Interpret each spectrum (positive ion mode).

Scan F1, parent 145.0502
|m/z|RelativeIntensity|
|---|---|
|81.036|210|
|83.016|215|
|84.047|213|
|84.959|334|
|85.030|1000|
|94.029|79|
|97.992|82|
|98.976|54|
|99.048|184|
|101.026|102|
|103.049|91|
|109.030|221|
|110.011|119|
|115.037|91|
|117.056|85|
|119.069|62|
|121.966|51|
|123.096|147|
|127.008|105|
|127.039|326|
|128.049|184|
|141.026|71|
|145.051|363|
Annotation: Ion formula probably C6H9O4+. Retention time: 116 s.

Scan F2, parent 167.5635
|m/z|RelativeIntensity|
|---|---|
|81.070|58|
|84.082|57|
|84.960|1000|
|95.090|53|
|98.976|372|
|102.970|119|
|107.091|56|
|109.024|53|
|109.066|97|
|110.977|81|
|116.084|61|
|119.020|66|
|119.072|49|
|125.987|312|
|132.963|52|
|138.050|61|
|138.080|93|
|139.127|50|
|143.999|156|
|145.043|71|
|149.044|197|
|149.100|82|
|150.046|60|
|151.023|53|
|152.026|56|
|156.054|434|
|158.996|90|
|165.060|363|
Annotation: Unassigned. Retention time: 116 s.

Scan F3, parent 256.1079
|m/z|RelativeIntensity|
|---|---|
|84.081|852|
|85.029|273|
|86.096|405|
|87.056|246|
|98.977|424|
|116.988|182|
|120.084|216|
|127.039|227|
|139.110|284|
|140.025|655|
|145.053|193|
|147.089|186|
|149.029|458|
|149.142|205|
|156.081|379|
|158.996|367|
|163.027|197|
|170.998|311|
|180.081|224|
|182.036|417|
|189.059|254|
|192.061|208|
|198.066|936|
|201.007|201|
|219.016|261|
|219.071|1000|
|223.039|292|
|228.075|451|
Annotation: Losses from the precursor: C2H4 to 228.075. Small ions: 156.081 C11H10N+, 87.056 C3H7N2O+, 86.096 C5H12N+, 84.081 C5H10N+. Commonly read as 86.096 (leucine or isoleucine immonium), 84.081 (lysine or pipecolate immonium), though other structures fit. Retention time: 114 s.

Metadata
Sample origin: Paraeggerthella hongkongensis
Instrument: maXis
Preparation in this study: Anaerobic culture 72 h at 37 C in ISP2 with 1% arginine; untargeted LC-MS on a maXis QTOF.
Time: 72 h
Method: maXis
Medium: ISP2 with 1% arginine
Strain: RC22A
Setting: anaerobic, 37 C
Title: UCSF E lenta cultures of 30 isolates
MassIVE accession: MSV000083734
